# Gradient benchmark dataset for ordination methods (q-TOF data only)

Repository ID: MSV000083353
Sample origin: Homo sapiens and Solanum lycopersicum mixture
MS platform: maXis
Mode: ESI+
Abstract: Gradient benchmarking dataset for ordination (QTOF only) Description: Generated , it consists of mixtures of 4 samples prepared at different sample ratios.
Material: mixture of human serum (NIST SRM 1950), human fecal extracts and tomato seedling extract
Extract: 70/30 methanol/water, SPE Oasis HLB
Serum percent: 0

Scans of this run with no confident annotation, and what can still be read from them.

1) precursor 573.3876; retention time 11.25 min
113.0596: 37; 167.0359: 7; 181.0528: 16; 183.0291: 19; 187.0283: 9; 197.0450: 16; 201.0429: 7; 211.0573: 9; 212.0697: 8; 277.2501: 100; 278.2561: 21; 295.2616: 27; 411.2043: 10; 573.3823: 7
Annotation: By mass alone: 113.0596 C6H9O2+. Formula: undetermined. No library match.

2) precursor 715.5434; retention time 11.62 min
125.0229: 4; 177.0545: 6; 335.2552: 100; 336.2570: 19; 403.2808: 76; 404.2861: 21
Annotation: Candidate ion formulas, none certain: C39H75N2O9+, score 0.22. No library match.

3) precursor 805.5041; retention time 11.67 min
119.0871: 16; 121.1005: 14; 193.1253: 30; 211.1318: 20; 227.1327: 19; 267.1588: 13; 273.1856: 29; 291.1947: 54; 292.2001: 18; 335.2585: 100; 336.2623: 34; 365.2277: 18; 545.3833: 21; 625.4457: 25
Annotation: Mass differences fit C6H12O6 to 625.4457. By mass alone: 121.1005 C9H13+. Formula: undetermined. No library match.

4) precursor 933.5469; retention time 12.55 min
179.1331: 7; 277.2205: 5; 278.2200: 5; 303.1003: 4 C20H15O3+; 313.2749: 12 C19H37O3+; 368.1828: 4 C19H28O7+•; 497.4913: 5 C32H65O3+; 655.3314: 8 C33H51O13+; 673.2511: 4; 681.3289: 4 C31H53O16+; 681.3644: 6; 682.3393: 5 C31H54O16+•; 851.5462: 5 C42H79N2O15+; 933.5534: 100 C46H81N2O17+ (precursor)
Annotation: Best ion formula, uncertain: C46H81N2O17+. (p = 0.57)

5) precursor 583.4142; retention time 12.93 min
135.1158: 16 C10H15+; 145.1015: 25 C11H13+; 147.1154: 16; 159.1169: 19 C12H15+; 161.1325: 17 C12H17+; 165.0881: 48; 175.1485: 22 C13H19+; 183.1153: 23; 203.1427: 19 C14H19O+; 207.1277: 21; 209.1340: 18; 221.1539: 100 C14H21O2+; 558.0253: 21; 583.4092: 16 C40H55O3+ (precursor)
Annotation: Best ion formula, uncertain: C40H55O3+. This spectrum alone may not be enough to confirm it. (p = 0.65)

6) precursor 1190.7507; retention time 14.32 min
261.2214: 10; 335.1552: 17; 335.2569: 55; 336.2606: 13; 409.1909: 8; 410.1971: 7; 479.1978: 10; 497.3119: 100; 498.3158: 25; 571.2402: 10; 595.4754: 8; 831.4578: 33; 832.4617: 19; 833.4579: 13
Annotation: Formula: undetermined. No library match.

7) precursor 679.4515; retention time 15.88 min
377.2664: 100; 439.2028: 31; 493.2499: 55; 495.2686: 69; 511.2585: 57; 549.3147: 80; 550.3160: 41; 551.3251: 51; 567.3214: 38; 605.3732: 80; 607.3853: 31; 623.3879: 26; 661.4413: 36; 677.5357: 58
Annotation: Mass differences fit H2O to 661.4413. Candidate ion formulas, none certain: C37H63N2O9+, score 0.23. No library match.
